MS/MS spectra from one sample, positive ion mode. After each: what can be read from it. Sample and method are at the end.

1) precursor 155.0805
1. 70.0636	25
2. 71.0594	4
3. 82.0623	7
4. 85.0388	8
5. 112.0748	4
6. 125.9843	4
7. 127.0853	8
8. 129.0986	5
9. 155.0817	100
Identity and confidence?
Mass differences fit CO to 127.0853, HNCO to 112.0748. Likely Cyclo-prolylglycine, O=C1NCC(=O)N2CCCC12 or a close isomer (C7H10N2O2, [M+H]+). A better scan would help confirm this. Confidence 0.79. tR 25 s.
Candidates for C7H10N2O2 [M+H]+, with the chance of each: Cyclo-prolylglycine, O=C1NCC(=O)N2CCCC12 (0.79); other (0.21)

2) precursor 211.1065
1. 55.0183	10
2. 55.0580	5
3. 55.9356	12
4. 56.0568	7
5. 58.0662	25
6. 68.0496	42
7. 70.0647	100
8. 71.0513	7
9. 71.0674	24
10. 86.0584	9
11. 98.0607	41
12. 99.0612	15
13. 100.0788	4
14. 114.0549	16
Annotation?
C10H15N2O3+; most likely C10H14N2O3 as [M+H]+. No structure assigned. A better scan would help confirm this. Confidence 0.90. tR 26 s.
Candidates for C10H14N2O3 [M+H]+, with the chance of each: Cyclic-Pro-hyp, O=C1C2CC(O)CN2C(=O)C2CCCN12 (0.43); other (0.57)

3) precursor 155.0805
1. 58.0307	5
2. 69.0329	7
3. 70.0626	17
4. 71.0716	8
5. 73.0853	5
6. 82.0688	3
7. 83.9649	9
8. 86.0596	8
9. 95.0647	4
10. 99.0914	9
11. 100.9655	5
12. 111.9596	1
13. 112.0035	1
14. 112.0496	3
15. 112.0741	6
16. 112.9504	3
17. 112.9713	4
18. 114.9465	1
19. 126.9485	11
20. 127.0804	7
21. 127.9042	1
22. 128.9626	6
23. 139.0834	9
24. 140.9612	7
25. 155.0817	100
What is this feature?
Mass differences fit HNCO to 112.0741. Composition C7H11N2O2+; not identified further. A better scan would help confirm this. tR 27 s.

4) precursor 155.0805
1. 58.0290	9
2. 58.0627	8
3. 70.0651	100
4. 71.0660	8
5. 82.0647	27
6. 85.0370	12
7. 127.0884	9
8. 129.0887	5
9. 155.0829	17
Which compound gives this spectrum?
Tentatively Cyclo-prolylglycine, O=C1NCC(=O)N2CCCC12 or a related isomer (C7H10N2O2, [M+H]+). Class: Carboxylic acids and derivatives. A better scan would help confirm this. Confidence 0.61. tR 25 s.
Candidates for C7H10N2O2 [M+H]+, with the chance of each: Cyclo-prolylglycine, O=C1NCC(=O)N2CCCC12 (0.61); 3-propylidenepiperazine-2,5-dione, CCC=C1NC(=O)CNC1=O (0.10); other (0.29)

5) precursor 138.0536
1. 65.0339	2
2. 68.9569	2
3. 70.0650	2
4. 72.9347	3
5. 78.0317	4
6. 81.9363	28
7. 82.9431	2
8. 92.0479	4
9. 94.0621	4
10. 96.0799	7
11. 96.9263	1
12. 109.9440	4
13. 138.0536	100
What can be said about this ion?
Mass differences fit CH2O2 to 92.0479, C2H4O2 to 78.0317. Composition C7H8NO2+; not identified further. A better scan would help confirm this. tR 14 s.

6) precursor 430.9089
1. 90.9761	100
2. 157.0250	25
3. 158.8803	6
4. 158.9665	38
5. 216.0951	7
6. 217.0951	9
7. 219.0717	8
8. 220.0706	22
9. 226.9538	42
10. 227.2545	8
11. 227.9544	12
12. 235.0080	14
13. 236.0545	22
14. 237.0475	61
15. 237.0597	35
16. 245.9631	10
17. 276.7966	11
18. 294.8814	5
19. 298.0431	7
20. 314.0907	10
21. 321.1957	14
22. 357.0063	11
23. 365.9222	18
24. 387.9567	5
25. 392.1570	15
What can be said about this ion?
Likely inorganic or metal-containing ion. A better scan would help confirm this. Confidence 0.59. tR 21 s.

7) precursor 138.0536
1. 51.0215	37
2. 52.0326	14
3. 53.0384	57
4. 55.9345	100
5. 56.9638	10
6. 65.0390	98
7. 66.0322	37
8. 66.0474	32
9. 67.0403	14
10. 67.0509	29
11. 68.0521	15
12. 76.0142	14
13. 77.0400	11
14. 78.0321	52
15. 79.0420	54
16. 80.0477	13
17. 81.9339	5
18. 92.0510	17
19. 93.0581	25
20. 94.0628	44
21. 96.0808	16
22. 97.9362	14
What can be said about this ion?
Mass differences fit CO2 to 94.0628, C2H4O2 to 78.0321. Peaks explained: 65.0390 C5H5+, 53.0384 C4H5+. Composition C7H8NO2+; not identified further. Confidence 1.00. tR 11 s.

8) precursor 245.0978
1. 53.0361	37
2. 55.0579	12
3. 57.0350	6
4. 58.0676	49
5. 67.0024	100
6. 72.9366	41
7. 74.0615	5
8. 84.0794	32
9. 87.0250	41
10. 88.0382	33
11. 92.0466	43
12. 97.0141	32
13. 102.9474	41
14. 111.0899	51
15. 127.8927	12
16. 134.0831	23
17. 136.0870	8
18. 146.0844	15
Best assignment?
Fragments with one fitting formula: 88.0382 C3H6NO2+, 84.0794 C5H10N+. Possible markers: 84.0794 (lysine or pipecolate immonium). tR 22 s.

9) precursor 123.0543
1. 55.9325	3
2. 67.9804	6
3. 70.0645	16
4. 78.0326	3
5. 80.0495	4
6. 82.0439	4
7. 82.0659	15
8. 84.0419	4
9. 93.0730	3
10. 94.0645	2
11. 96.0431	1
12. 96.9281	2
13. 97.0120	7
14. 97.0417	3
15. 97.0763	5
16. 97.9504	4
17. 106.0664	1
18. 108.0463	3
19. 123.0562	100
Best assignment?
Mass differences fit HNCO to 80.0495, CH3NO to 78.0326. Composition C6H7N2O+; not identified further. A better scan would help confirm this. tR 29 s.

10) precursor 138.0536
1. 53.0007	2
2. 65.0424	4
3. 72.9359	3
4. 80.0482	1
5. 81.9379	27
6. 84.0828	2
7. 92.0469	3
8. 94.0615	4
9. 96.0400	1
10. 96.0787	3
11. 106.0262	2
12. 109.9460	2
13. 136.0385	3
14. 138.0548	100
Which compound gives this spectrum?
Composition C7H8NO2+; not identified further. A better scan would help confirm this. tR 16 s.

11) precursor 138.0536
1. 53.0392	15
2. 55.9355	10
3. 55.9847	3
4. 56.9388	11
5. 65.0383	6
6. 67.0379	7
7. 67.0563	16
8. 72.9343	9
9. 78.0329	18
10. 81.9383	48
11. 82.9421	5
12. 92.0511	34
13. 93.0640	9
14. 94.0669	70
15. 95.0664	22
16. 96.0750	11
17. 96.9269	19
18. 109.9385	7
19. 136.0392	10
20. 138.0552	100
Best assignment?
Mass differences fit C2H4O2 to 78.0329. Composition C7H8NO2+; not identified further. A better scan would help confirm this. tR 12 s.

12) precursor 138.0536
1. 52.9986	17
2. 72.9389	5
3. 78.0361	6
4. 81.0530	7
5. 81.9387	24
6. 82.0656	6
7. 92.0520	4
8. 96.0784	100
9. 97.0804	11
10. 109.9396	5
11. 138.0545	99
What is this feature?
Best ion formula, uncertain: C7H8NO2+. Some main peaks are unassigned, so the spectrum may be mixed. tR 18 s.

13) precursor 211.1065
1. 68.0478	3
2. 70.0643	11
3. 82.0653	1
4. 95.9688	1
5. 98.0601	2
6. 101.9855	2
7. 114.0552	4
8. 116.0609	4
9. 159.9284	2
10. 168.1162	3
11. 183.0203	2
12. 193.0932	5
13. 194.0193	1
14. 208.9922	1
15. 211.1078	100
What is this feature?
Assigned ions: 114.0552 C5H8NO2+, 98.0601 C5H8NO+, 70.0643 C4H8N+, 68.0478 C4H6N+. C10H15N2O3+; most likely C10H14N2O3 as [M+H]+. No structure assigned. Confidence 0.83. tR 25 s.
Candidates for C10H14N2O3 [M+H]+, with the chance of each: Cyclic-Pro-hyp, O=C1C2CC(O)CN2C(=O)C2CCCN12 (0.13); Pelopurin A, O=C1C2CCCN2C(=O)C2(O)CCCN12 (0.10); other (0.77)

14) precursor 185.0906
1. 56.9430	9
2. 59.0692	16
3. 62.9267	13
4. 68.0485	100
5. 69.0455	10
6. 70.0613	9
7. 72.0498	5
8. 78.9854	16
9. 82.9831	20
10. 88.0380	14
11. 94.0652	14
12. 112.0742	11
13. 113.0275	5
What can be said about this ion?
Assigned ions: 112.0742 C6H10NO+, 94.0652 C6H8N+, 88.0380 C3H6NO2+, 68.0485 C4H6N+. Best ion formula, uncertain: C8H13N2O3+. Confidence 0.61. tR 24 s.

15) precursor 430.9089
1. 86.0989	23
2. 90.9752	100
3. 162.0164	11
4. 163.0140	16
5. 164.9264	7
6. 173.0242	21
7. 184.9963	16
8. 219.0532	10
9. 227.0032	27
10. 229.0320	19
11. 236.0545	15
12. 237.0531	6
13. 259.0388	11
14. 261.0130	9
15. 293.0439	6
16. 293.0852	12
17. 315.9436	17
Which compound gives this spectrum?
Likely inorganic or metal-containing ion. A better scan would help confirm this. Confidence 0.62. tR 21 s.

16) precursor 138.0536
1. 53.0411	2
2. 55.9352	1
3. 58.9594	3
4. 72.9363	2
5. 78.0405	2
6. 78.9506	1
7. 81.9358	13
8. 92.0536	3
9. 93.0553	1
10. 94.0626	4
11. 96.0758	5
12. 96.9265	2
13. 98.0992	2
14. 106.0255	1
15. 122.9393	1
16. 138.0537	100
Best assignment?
Composition C7H8NO2+; not identified further. A better scan would help confirm this. tR 10 s.

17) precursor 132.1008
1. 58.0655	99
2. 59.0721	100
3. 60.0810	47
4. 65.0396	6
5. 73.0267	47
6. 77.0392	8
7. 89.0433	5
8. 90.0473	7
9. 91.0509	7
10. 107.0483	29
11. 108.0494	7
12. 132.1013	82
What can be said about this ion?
Mass differences fit C3H9N to 73.0267. Fragment formulas: 60.0810 C3H10N+, 58.0655 C3H8N+. C6H14NO2+; most likely C6H13NO2 as [M+H]+. No structure assigned. Confidence 0.90. tR 18 s.
Candidates for C6H13NO2 [M+H]+, with the chance of each: Beta-alanine betaine, C[N+](C)(C)CCC(=O)[O-] (0.56); other (0.44)

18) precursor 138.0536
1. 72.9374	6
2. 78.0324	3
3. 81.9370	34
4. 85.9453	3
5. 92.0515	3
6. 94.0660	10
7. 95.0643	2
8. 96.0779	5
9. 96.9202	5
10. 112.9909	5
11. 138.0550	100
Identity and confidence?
Composition C7H8NO2+; not identified further. A better scan would help confirm this. tR 6 s.

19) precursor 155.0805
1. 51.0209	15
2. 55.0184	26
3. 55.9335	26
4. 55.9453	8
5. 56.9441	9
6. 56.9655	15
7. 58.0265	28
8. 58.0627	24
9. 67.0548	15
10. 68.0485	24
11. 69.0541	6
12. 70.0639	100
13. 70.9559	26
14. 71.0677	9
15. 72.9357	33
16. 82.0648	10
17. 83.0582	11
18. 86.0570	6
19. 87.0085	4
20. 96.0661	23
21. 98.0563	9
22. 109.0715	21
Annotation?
Fragment formulas: 70.0639 C4H8N+, 68.0485 C4H6N+, 55.0184 C3H3O+. C7H11N2O2+; most likely C7H10N2O2 as [M+H]+. No structure assigned. Some main peaks are unassigned, so the spectrum may be mixed. tR 27 s.

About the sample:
Source: Antarctic bacteria
MS platform: Agilent QTOF
Preparation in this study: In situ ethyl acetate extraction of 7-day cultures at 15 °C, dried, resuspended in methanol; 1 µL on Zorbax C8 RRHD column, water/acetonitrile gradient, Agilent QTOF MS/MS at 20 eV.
Sample: medium: CGA; treatment: untreated control
Study: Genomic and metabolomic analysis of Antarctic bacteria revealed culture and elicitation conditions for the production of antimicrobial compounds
